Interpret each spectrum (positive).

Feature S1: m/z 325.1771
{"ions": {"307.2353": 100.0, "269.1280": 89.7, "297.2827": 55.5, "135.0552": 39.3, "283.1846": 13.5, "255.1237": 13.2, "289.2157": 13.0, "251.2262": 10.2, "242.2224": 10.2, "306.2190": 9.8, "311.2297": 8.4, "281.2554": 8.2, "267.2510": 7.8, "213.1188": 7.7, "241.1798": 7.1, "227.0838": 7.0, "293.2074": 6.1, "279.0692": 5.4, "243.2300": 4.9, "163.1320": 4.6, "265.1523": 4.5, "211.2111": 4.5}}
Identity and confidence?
Ion formula probably C21H25O3+. A better scan would help confirm this. Some main peaks are unassigned, so the spectrum may be mixed. RT 22.5 min.

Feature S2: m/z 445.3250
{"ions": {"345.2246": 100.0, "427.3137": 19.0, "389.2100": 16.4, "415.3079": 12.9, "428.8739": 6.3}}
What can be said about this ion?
Candidate ion formulas, none certain: C23H45N2O6+ (score 0.33, explains 43%). Precursor loses H2O to 427.3137. RT 22.9 min.

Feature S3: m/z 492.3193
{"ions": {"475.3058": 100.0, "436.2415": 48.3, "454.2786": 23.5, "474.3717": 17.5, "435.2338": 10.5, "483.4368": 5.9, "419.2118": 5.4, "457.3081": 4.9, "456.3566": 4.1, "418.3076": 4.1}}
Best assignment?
Ion formula probably C28H47NO4P+. This ion alone may not settle the call. Some main peaks are unassigned, so the spectrum may be mixed. RT 22.7 min.

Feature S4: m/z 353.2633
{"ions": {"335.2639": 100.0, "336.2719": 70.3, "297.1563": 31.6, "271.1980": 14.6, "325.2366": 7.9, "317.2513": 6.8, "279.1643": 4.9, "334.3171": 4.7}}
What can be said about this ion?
The ion is C19H38NaO4+. This ion alone may not settle the call. Some main peaks are unassigned, so the spectrum may be mixed. RT 22.3 min.

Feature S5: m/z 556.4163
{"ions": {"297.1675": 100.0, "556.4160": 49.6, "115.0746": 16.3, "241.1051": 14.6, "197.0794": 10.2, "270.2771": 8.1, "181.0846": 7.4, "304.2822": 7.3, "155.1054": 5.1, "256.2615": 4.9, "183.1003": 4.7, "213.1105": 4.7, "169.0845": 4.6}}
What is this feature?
Ion formula probably C31H58NO7+. (p = 0.64). RT 22.6 min.
Peaks: 556.4160 = C31H58NO7+ (precursor); 304.2822 = C17H38NO3+; 297.1675 = C16H25O5+; 270.2771 = C17H36NO+; 256.2615 = C16H34NO+; 241.1051 = C12H17O5+; 213.1105 = C11H17O4+; 197.0794 = C10H13O4+; 183.1003 = C10H15O3+; 181.0846 = C10H13O3+; 169.0845 = C9H13O3+; 155.1054 = C9H15O2+; 115.0746 = C6H11O2+

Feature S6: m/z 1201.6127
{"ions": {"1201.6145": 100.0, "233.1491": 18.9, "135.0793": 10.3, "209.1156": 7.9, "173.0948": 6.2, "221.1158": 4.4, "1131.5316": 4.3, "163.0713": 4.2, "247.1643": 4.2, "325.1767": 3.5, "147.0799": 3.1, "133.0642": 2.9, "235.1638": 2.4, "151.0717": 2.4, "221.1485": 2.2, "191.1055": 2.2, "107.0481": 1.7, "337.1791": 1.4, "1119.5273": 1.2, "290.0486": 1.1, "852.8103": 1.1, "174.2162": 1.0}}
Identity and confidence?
Small ions: 135.0793 C9H11O+, 107.0481 C7H7O+. RT 22.8 min.

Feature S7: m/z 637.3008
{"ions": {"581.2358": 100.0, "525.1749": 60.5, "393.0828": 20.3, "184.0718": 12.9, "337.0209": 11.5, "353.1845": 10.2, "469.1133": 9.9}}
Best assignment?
Ion formula probably C33H51O8P2+. A better scan would help confirm this. (p = 0.75). RT 22.3 min.
Peaks: 525.1749 = C25H35O8P2+; 469.1133 = C21H27O8P2+; 393.0828 = C15H23O8P2+; 353.1845 = C19H30O4P+; 337.0209 = C11H15O8P2+; 184.0718 = C9H12O4+•

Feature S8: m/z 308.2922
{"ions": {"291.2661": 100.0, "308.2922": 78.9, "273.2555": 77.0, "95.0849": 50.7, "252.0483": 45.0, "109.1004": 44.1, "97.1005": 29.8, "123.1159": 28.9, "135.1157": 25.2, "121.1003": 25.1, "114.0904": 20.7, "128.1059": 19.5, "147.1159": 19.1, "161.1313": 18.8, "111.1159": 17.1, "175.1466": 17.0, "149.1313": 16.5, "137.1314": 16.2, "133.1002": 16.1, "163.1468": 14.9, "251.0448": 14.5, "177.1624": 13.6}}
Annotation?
Tentatively the lipid FA 20:2 amide (C20H37NO, [M+H]+). (p = 0.64). RT 23.0 min.
Peaks: 308.2922 = C20H38NO+ (precursor); 291.2661 = C20H35O+ (NH3 lost); 273.2555 = C20H33+ (H2O + NH3 lost); 177.1624 = C13H21+; 163.1468 = C12H19+; 161.1313 = C12H17+; 149.1313 = C11H17+; 147.1159 = C11H15+; 137.1314 = C10H17+; 135.1157 = C10H15+; 133.1002 = C10H13+; 128.1059 = C7H14NO+; 123.1159 = C9H15+; 121.1003 = C9H13+; 114.0904 = C6H12NO+; 111.1159 = C8H15+; 109.1004 = C8H13+; 97.1005 = C7H13+; 95.0849 = C7H11+

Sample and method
Organism: Homo sapiens
Acquired on: LTQ Orbitrap Velos
Preparation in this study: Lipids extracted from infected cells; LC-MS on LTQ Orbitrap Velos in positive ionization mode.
Time: 24 h post-infection
Material: cells
Strain: 2B4
Dose: MOI 5
Treatment: icSARS-CoV delta ORF6 mutant infection
Method: lipidomics, positive ionization, LTQ Orbitrap Velos
Project: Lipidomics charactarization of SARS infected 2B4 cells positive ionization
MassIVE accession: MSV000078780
